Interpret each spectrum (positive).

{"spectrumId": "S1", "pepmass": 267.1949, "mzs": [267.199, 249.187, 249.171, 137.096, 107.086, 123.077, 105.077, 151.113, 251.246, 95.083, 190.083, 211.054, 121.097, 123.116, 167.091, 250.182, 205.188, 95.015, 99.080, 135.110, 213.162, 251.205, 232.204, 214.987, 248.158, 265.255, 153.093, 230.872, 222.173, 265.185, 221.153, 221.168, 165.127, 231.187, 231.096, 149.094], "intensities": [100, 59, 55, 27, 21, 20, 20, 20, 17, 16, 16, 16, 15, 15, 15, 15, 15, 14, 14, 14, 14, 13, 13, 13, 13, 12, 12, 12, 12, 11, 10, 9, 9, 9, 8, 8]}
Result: Best ion formula, uncertain: C16H27O3+. Elutes at 5.4 min.

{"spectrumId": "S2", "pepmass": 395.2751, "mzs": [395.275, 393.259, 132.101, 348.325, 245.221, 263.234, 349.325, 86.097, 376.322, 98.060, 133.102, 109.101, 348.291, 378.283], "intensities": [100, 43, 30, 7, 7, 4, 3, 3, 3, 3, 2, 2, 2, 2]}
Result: Best ion formula, uncertain: C21H40NaO5+. Another ion of the same compound would help confirm this. Elutes at 6.3 min.

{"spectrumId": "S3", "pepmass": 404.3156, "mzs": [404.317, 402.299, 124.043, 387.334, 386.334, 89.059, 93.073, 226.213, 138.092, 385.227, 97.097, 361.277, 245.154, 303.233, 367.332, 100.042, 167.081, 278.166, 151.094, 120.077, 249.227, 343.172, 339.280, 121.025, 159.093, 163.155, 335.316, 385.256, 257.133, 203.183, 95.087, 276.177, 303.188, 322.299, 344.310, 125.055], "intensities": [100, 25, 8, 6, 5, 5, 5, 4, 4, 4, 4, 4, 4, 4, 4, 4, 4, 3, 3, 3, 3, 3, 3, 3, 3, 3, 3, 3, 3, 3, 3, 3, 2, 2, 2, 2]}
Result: Best ion formula, uncertain: C23H43NNaO3+. Another ion of the same compound would help confirm this. Elutes at 7.1 min.

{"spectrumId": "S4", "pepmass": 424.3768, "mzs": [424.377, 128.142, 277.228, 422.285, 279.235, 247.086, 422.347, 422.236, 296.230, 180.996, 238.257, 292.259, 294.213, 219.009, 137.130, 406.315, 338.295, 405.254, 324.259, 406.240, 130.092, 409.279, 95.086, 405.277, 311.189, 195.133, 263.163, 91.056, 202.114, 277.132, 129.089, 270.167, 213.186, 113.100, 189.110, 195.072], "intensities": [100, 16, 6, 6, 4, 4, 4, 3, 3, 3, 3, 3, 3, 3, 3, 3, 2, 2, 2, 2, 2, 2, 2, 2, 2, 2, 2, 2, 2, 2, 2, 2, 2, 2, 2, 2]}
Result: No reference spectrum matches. No formula scored well. Small ions: 128.142 C8H18N+, 95.086 C7H11+. Elutes at 5.3 min.

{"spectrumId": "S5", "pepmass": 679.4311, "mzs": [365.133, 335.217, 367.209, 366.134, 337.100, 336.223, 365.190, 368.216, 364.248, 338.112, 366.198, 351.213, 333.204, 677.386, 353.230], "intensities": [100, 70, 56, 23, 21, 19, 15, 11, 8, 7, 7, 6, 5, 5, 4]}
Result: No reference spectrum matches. Formula candidates: C38H64O8P+ (92% of fragment height). Elutes at 5.1 min.

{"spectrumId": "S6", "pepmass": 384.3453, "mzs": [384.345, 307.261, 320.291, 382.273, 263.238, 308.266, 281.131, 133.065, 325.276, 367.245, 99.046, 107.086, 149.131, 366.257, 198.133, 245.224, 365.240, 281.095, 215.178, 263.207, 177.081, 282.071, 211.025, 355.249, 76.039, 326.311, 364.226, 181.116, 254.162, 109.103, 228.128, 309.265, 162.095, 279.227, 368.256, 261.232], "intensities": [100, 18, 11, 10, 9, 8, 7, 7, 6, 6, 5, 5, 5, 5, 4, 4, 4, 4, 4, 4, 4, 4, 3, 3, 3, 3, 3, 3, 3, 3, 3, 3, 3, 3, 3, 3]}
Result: Best ion formula, uncertain: C23H46NO3+. A better scan would help confirm this. Elutes at 5.4 min.

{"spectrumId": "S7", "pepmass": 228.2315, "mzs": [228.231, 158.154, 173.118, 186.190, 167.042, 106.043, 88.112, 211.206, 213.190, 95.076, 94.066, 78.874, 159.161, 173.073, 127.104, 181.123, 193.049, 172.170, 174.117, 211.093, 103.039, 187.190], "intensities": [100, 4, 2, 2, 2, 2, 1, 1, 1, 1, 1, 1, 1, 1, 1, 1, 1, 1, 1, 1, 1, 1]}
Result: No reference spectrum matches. No formula scored well. Mass differences fit NH3 to 211.206, C4H8 to 172.170. Small ions: 159.161 C7H19N4+, 88.112 C5H14N+. Elutes at 6.0 min.

{"spectrumId": "S8", "pepmass": 342.2621, "mzs": [163.074, 324.253, 279.233, 105.033, 325.200, 169.117, 340.226, 164.078, 280.228, 340.271, 297.235, 261.195, 97.101, 109.101, 95.082, 194.110, 227.122, 170.121, 189.106, 197.126, 107.083, 245.231, 298.225, 133.105, 313.214, 155.099, 323.224, 177.134, 225.110, 139.090, 171.130, 170.070, 189.001, 93.075, 215.120, 261.173], "intensities": [100, 34, 29, 20, 17, 14, 13, 11, 11, 11, 10, 9, 9, 8, 8, 7, 7, 7, 7, 7, 7, 6, 6, 6, 6, 6, 6, 6, 6, 6, 6, 6, 6, 6, 6, 6], "label": ["C10H11O2+ loss of C9H25NO2", "C19H34NO3+ loss of H2O", "C18H31O2+ loss of CH5NO2", "C7H5O+", "", "", "", "", "C17H30NO2+ loss of C2H6O2", "", "", "", "C7H13+", "C8H13+", "", "", "", "", "", "", "", "", "", "", "", "", "", "", "", "", "", "", "", "", "", ""]}
Result: Best ion formula, uncertain: C19H36NO4+. (p = 0.85). Elutes at 5.2 min.

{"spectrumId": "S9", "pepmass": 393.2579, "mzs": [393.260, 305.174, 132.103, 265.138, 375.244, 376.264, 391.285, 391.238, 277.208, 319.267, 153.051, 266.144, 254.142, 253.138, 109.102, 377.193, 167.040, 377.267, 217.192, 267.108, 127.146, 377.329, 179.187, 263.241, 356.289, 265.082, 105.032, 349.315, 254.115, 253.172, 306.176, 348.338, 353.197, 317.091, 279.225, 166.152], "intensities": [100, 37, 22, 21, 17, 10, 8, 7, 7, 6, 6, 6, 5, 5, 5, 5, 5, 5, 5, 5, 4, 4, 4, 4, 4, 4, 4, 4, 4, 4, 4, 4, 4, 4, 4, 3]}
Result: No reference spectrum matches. No formula scored well. Small ions: 127.146 C9H19+, 109.102 C8H13+. Elutes at 6.2 min.

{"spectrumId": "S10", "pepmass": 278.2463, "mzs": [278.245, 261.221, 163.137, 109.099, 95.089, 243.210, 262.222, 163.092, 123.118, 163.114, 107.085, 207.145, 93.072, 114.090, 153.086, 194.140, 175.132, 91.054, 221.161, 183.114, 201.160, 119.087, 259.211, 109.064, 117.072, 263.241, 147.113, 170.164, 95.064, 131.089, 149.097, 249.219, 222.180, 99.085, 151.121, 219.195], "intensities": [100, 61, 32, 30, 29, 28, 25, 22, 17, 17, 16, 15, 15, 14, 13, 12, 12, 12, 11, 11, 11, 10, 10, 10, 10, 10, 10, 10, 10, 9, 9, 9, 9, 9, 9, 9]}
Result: Best ion formula, uncertain: C18H32NO+. Elutes at 5.4 min.

{"spectrumId": "S11", "pepmass": 272.2201, "mzs": [132.102, 86.092, 141.123, 211.200, 226.210, 212.210, 227.192, 235.215, 254.207, 235.183, 254.248, 193.188, 226.250, 236.211, 135.120, 123.119, 142.126, 119.080, 125.126, 188.156, 231.128, 133.104, 198.143, 255.215, 98.066, 253.261, 95.087], "intensities": [100, 21, 15, 13, 12, 11, 9, 8, 7, 7, 7, 6, 6, 6, 6, 6, 5, 5, 5, 5, 5, 4, 4, 4, 4, 4, 4], "label": ["C6H14NO2+ loss of C9H16O", "", "", "", "", "", "", "", "", "", "", "", "", "", "", "", "", "", "", "", "", "", "", "", "", "", "C7H11+ loss of C8H19NO3"]}
Result: Ion C15H30NO3+, likely [M+H]+ of C15H29NO3; structure open. Likely class: Carboxylic acids and derivatives. (p = 0.81). Elutes at 5.3 min.

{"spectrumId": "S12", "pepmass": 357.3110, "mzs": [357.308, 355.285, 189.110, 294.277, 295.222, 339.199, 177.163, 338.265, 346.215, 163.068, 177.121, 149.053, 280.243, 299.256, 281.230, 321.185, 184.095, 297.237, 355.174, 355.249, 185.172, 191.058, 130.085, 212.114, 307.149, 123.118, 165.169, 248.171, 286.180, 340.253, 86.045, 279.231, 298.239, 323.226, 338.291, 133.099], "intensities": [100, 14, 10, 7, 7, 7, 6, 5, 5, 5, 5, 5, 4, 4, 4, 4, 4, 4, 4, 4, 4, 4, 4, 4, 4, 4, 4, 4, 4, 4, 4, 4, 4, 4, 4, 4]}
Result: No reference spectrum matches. No formula scored well. Mass differences fit C3H9N to 298.239. Small ions: 123.118 C9H15+. Elutes at 5.2 min.

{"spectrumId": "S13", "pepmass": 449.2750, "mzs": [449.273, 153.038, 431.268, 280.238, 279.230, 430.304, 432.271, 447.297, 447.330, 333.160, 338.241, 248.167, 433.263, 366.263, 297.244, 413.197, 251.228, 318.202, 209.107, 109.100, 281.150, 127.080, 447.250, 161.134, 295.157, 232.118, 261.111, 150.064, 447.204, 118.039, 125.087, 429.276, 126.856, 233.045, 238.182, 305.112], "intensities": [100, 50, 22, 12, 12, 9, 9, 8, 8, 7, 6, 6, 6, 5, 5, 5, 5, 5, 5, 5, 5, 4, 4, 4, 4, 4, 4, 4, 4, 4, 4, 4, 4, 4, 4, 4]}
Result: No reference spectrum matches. Formula candidates: C23H37N4O5+ (73% of fragment height). Mass differences fit H2O to 431.268. Elutes at 4.9 min.

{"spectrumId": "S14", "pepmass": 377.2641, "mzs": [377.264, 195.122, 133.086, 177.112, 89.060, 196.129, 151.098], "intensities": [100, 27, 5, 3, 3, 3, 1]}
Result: Best ion formula, uncertain: C21H38NaO4+. Another ion of the same compound would help confirm this. Elutes at 6.6 min.

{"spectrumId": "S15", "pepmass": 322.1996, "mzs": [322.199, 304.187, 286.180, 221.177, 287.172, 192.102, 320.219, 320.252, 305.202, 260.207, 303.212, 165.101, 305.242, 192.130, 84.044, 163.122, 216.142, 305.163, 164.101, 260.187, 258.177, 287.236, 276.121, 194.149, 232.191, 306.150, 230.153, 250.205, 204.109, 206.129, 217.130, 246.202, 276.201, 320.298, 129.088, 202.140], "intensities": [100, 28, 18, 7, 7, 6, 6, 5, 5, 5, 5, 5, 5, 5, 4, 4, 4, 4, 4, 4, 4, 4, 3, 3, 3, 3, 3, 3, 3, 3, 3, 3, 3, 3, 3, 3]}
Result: Best ion formula, uncertain: C18H28NO4+. A better scan would help confirm this. Elutes at 5.1 min.

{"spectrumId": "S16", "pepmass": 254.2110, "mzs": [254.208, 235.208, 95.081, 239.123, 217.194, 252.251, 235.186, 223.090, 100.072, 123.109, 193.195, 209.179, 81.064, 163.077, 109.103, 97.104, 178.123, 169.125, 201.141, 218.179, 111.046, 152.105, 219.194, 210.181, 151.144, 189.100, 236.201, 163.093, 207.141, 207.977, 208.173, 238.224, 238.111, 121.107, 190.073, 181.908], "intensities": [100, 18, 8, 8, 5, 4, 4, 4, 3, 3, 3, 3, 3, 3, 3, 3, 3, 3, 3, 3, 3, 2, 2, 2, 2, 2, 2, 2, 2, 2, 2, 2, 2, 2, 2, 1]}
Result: Composition C15H28NO2+; not identified further. Another ion of the same compound would help confirm this. Elutes at 5.3 min.

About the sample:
Sample origin: Homo sapiens
Mass spectrometer: maXis
Study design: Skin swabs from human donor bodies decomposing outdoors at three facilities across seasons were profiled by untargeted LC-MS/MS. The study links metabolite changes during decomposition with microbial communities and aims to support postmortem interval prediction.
Extract: 80% methanol
Material: skin swab
Clinical group: deceased
Treatment: decomposition of donor body outdoors
Method: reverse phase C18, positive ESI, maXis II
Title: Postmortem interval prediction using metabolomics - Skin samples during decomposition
